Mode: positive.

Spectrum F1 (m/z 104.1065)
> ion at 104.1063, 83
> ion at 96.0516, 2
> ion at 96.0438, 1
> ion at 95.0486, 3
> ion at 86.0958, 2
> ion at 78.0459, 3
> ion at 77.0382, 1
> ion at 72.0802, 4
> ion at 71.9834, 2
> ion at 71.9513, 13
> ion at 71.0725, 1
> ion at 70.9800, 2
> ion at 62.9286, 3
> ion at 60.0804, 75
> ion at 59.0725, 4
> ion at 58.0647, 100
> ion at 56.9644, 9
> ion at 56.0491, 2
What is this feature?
[M]+ of C5H14NO; a weak lead is Choline, C[N+](C)(C)CCO or something close to it. Likely class: Organonitrogen compounds. Estimated probability 0.61. Eluted at 17.8 min.
Peak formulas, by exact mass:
104.1063 = C5H14NO+ (precursor)
60.0804 = C3H10N+ (C2H4O lost)
58.0647 = C3H8N+ (C2H6O lost)
Ranked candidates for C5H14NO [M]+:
Choline, C[N+](C)(C)CCO: 0.45
none of these: 0.55

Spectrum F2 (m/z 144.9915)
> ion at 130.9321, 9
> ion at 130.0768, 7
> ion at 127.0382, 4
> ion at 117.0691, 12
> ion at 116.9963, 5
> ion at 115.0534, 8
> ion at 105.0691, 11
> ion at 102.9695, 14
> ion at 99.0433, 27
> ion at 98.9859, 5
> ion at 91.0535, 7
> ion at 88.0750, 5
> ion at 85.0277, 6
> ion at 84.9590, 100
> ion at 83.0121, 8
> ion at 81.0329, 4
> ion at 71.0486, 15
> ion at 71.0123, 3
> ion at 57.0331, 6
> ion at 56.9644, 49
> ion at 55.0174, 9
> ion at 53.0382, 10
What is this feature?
Small ions: 83.0121 C4H3O2+. Eluted at 17.8 min.

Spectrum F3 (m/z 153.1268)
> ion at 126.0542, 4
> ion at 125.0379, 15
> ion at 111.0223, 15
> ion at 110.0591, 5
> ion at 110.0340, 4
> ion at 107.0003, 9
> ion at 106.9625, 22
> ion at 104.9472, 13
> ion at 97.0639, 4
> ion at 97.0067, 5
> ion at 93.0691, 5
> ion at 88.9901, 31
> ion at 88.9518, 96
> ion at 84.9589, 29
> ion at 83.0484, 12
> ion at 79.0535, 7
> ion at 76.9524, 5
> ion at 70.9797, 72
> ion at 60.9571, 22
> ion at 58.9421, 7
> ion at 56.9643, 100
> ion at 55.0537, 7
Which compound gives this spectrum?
Likely formula C10H16O ([M+H]+, ion C10H17O+). Some main peaks are unassigned, so the spectrum may be mixed. Eluted at 17.8 min.

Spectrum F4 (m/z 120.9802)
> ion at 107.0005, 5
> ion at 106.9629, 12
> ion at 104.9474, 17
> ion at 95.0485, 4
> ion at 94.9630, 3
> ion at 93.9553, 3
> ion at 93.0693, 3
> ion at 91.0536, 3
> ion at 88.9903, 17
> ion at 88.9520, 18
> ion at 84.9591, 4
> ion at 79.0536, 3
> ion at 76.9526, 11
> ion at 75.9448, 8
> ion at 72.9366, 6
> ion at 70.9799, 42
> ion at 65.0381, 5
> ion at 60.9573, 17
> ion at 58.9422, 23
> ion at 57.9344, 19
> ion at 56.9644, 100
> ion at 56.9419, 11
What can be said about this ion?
Reads as inorganic or metal-containing ion. Estimated probability 0.80. Eluted at 17.8 min.

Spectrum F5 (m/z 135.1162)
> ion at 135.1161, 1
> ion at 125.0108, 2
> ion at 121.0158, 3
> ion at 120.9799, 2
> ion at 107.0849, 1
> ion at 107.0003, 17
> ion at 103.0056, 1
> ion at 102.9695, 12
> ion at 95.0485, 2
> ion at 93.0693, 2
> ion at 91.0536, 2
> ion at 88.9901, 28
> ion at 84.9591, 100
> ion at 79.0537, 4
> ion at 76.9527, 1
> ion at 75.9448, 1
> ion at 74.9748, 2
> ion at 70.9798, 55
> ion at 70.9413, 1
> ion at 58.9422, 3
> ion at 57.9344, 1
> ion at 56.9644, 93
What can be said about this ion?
Ion formula probably C10H15+. This ion alone may not settle the call. Some main peaks are unassigned, so the spectrum may be mixed. Eluted at 17.8 min.

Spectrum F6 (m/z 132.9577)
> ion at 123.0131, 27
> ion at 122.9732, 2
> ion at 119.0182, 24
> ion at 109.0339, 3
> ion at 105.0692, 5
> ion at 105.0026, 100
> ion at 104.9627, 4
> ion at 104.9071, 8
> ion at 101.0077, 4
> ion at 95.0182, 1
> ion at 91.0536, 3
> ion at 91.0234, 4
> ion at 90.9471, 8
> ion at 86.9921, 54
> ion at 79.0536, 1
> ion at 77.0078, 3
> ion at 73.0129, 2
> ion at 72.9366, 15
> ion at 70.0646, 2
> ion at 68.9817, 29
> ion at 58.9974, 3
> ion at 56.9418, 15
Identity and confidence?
Losses from the precursor: C2H4O2 to 72.9366. Eluted at 17.9 min.

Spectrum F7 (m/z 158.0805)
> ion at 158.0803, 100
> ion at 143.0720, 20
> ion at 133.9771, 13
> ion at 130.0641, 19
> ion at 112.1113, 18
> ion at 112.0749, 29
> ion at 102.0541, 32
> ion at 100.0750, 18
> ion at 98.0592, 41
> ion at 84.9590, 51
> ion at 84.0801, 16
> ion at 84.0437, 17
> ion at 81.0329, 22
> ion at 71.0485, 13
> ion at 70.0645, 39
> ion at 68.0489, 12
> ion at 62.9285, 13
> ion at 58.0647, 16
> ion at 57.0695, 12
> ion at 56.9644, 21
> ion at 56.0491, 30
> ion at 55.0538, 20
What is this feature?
Likely formula C7H11NO3 ([M+H]+, ion C7H12NO3+). Estimated probability 0.70. Eluted at 17.9 min.
Peak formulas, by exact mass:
158.0803 = C7H12NO3+ (precursor)
112.0749 = C6H10NO+ (CH2O2 lost)
102.0541 = C4H8NO2+ (C3H4O lost)
100.0750 = C5H10NO+ (C2H2O2 lost)
98.0592 = C5H8NO+ (C2H4O2 lost)
84.0801 = C5H10N+ (C2H2O3 lost)
84.0437 = C4H6NO+ (C3H6O2 lost)
81.0329 = C5H5O+ (C2H7NO2 lost)
71.0485 = C4H7O+ (C3H5NO2 lost)
70.0645 = C4H8N+ (C3H4O3 lost)
68.0489 = C4H6N+ (C3H6O3 lost)
58.0647 = C3H8N+
57.0695 = C4H9+
56.0491 = C3H6N+
55.0538 = C4H7+

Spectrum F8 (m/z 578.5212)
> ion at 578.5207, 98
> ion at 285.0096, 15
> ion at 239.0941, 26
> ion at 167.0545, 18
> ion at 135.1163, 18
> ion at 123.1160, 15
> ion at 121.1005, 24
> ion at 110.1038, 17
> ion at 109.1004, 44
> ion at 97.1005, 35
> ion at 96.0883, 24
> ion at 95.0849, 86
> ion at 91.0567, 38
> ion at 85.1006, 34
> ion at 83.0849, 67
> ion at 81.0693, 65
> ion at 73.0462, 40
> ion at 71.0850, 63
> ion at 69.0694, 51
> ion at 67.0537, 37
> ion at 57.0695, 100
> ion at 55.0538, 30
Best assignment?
The ion is C37H69O4+. The selected precursor is its M+1 isotope peak. Estimated probability 0.94. Eluted at 17.9 min.

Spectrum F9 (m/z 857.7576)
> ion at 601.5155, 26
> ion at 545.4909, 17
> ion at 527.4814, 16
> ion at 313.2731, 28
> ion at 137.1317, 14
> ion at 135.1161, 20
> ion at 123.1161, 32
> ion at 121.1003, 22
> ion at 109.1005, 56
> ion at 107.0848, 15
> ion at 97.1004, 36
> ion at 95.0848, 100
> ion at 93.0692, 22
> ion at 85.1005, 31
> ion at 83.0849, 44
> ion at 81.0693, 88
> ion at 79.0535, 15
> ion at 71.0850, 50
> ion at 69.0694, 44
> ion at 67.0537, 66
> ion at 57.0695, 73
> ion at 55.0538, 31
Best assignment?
Likely formula C55H100O6 ([M+H]+, ion C55H101O6+). Estimated probability 0.82. Eluted at 17.9 min.
Peak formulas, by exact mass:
601.5155 = C39H69O4+
545.4909 = C36H65O3+
137.1317 = C10H17+
135.1161 = C10H15+
123.1161 = C9H15+
121.1003 = C9H13+
109.1005 = C8H13+
107.0848 = C8H11+
97.1004 = C7H13+
95.0848 = C7H11+
93.0692 = C7H9+
85.1005 = C6H13+
83.0849 = C6H11+
81.0693 = C6H9+
79.0535 = C6H7+
71.0850 = C5H11+
69.0694 = C5H9+
67.0537 = C5H7+
57.0695 = C4H9+
55.0538 = C4H7+

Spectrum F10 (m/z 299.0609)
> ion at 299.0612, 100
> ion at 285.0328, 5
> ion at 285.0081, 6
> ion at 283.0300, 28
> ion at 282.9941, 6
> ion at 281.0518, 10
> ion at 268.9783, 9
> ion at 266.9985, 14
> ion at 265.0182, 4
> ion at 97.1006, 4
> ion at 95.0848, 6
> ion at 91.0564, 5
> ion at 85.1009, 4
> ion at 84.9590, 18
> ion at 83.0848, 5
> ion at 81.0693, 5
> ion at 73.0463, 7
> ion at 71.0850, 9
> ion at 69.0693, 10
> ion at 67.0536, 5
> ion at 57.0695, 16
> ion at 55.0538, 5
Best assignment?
Small ions: 97.1006 C7H13+, 95.0848 C7H11+, 85.1009 C6H13+, 83.0848 C6H11+, 81.0693 C6H9+, 71.0850 C5H11+, 69.0693 C5H9+, 67.0536 C5H7+, 57.0695 C4H9+, 55.0538 C4H7+. Eluted at 18.0 min.

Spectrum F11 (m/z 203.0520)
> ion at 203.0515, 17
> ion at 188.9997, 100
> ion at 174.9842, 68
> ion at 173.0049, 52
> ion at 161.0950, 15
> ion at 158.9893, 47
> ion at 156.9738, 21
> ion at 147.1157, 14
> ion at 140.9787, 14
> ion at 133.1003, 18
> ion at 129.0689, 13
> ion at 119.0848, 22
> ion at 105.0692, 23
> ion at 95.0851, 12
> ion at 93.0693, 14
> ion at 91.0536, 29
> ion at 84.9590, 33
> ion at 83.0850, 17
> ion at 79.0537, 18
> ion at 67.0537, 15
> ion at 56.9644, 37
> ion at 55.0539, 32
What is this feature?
Ion formula probably C6H12NaO6+. This spectrum alone may not be enough to confirm it. Some main peaks are unassigned, so the spectrum may be mixed. Eluted at 18.0 min.

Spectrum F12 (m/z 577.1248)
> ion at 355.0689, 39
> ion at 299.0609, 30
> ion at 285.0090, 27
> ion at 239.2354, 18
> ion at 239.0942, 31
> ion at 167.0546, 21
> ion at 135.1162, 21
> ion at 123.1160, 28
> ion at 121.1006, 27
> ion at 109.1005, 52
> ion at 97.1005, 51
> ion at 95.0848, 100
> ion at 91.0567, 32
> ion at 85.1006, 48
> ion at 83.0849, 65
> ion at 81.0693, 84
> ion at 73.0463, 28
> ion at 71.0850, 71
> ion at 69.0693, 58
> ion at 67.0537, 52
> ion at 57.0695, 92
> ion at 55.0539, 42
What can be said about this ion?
Small ions: 135.1162 C10H15+, 123.1160 C9H15+, 121.1006 C9H13+, 109.1005 C8H13+, 97.1005 C7H13+, 95.0848 C7H11+, 85.1006 C6H13+, 83.0849 C6H11+, 81.0693 C6H9+, 71.0850 C5H11+, 69.0693 C5H9+, 67.0537 C5H7+, 57.0695 C4H9+, 55.0539 C4H7+. Eluted at 18.1 min.

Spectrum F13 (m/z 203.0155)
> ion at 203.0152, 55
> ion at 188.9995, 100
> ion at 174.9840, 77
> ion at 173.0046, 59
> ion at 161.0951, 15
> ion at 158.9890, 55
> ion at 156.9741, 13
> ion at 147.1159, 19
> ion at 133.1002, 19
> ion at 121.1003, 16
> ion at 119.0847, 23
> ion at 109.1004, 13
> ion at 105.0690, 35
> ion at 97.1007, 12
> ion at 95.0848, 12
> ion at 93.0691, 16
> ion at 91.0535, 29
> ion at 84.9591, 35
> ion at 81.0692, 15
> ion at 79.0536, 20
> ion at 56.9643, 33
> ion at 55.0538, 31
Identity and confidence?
Losses from the precursor: C2H4 to 174.9840, CH2O to 173.0046, C2H6O to 156.9741. Formula candidates: C11H7O2S+ 0.91. Eluted at 18.2 min.

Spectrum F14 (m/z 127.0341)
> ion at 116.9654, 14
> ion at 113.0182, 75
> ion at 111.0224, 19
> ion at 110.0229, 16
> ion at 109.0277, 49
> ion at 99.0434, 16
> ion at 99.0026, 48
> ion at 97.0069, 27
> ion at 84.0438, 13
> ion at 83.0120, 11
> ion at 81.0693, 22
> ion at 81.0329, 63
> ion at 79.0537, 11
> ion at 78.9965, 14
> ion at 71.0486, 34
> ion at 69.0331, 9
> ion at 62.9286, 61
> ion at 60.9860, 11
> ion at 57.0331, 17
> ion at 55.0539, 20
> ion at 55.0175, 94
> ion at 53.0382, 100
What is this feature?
Losses from the precursor: C2H4 to 99.0026. Small ions: 71.0486 C4H7O+. Eluted at 18.2 min.

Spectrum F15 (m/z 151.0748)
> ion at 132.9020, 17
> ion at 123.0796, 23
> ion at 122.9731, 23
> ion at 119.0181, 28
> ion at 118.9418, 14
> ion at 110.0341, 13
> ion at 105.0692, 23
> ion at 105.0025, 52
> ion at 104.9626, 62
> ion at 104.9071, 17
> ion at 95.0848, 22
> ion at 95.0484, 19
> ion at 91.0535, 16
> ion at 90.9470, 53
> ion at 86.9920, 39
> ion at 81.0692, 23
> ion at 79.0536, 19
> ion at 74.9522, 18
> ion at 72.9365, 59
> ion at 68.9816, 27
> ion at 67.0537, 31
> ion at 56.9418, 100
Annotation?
Ion formula probably C9H11O2+. This spectrum alone may not be enough to confirm it. Some main peaks are unassigned, so the spectrum may be mixed. Eluted at 18.3 min.

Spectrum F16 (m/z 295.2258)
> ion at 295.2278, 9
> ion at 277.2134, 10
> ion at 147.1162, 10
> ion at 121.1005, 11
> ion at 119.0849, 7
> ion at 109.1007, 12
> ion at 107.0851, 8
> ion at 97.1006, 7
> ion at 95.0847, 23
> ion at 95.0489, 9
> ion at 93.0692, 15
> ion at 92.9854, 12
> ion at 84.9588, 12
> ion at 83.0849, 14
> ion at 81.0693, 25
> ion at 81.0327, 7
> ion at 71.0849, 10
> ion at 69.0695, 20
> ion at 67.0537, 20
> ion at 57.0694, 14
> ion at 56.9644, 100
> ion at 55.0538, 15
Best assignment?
The ion is C18H31O3+. Estimated probability 1.00. Eluted at 18.4 min.
Peak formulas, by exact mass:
295.2278 = C18H31O3+ (precursor)
277.2134 = C18H29O2+ (H2O lost)
147.1162 = C11H15+
121.1005 = C9H13+
119.0849 = C9H11+
109.1007 = C8H13+
107.0851 = C8H11+
97.1006 = C7H13+
95.0847 = C7H11+
95.0489 = C6H7O+
93.0692 = C7H9+
83.0849 = C6H11+
81.0693 = C6H9+
81.0327 = C5H5O+
71.0849 = C5H11+
69.0695 = C5H9+
67.0537 = C5H7+
57.0694 = C4H9+
55.0538 = C4H7+

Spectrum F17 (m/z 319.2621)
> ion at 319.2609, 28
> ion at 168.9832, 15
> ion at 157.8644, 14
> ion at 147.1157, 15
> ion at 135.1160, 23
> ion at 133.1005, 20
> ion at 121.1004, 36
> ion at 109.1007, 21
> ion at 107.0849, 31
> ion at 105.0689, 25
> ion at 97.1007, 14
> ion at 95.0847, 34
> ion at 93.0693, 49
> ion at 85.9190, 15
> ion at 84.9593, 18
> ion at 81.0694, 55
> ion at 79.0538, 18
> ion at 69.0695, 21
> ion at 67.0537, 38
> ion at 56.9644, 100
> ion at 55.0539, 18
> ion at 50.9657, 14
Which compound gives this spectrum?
The ion is C21H35O2+. Estimated probability 1.00. Eluted at 18.4 min.
Peak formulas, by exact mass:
319.2609 = C21H35O2+ (precursor)
147.1157 = C11H15+
135.1160 = C10H15+
133.1005 = C10H13+
121.1004 = C9H13+
109.1007 = C8H13+
107.0849 = C8H11+
105.0689 = C8H9+
97.1007 = C7H13+
95.0847 = C7H11+
93.0693 = C7H9+
81.0694 = C6H9+
79.0538 = C6H7+
69.0695 = C5H9+
67.0537 = C5H7+
55.0539 = C4H7+

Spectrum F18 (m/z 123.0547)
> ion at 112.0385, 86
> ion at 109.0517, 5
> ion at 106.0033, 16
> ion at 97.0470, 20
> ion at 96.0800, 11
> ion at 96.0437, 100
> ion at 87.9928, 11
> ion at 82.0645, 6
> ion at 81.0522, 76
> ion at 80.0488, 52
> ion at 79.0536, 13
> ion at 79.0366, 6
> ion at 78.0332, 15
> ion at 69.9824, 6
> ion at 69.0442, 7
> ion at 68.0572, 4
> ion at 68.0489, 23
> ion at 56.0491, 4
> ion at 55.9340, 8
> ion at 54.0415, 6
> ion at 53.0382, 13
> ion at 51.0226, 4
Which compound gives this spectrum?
Likely formula C6H6N2O ([M+H]+, ion C6H7N2O+). Some main peaks are unassigned, so the spectrum may be mixed. Eluted at 18.8 min.

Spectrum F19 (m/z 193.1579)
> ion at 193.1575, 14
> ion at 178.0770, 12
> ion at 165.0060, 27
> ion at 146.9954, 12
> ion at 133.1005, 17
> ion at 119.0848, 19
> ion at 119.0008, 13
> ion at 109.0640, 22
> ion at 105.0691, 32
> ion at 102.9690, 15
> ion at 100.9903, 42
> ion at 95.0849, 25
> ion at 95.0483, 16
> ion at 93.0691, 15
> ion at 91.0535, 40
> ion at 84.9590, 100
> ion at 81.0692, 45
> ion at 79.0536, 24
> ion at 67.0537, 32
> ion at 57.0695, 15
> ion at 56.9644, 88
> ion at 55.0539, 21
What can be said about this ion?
The ion is C13H21O+. Estimated probability 1.00. Eluted at 18.8 min.
Peak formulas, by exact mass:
193.1575 = C13H21O+ (precursor)
133.1005 = C10H13+ (C3H8O lost)
119.0848 = C9H11+ (C4H10O lost)
109.0640 = C7H9O+ (C6H12 lost)
105.0691 = C8H9+ (C5H12O lost)
95.0849 = C7H11+ (C6H10O lost)
95.0483 = C6H7O+ (C7H14 lost)
93.0691 = C7H9+
91.0535 = C7H7+
81.0692 = C6H9+
79.0536 = C6H7+
67.0537 = C5H7+
57.0695 = C4H9+
55.0539 = C4H7+

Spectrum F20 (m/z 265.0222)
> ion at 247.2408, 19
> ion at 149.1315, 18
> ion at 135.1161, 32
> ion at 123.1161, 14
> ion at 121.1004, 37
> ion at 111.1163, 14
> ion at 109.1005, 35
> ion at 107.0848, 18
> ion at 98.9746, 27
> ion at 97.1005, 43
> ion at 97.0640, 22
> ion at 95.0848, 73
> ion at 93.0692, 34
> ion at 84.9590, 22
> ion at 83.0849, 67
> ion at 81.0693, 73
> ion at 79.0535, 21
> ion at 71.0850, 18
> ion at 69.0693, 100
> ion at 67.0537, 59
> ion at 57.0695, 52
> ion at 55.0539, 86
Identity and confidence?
Losses from the precursor: C6H12O6 to 84.9590. Small ions: 57.0695 C4H9+, 55.0539 C4H7+. Formula candidates: C9H14ClN2OS2+ 0.26. Eluted at 18.9 min.

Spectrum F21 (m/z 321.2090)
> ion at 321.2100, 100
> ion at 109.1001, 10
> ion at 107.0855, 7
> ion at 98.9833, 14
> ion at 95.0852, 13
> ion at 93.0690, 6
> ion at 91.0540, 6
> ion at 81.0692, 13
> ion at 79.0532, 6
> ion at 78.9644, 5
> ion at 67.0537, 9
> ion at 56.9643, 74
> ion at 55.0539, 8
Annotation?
Small ions: 109.1001 C8H13+, 95.0852 C7H11+, 93.0690 C7H9+, 91.0540 C7H7+, 81.0692 C6H9+, 79.0532 C6H7+, 67.0537 C5H7+, 55.0539 C4H7+. Eluted at 19.1 min.

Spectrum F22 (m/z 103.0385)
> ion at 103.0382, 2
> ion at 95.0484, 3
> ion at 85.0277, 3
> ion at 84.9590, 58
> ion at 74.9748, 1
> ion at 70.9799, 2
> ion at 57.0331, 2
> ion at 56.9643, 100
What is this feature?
Ion formula probably C4H7O3+. This spectrum alone may not be enough to confirm it. Some main peaks are unassigned, so the spectrum may be mixed. Eluted at 19.4 min.

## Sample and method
Organism: Homo sapiens
Mass spectrometer: Orbitrap Fusion Lumos
This injection: material: plasma (NIST SRM 1950); method: C18 HSS T3, positive mode; extract: cold ethanol protein precipitation
Title: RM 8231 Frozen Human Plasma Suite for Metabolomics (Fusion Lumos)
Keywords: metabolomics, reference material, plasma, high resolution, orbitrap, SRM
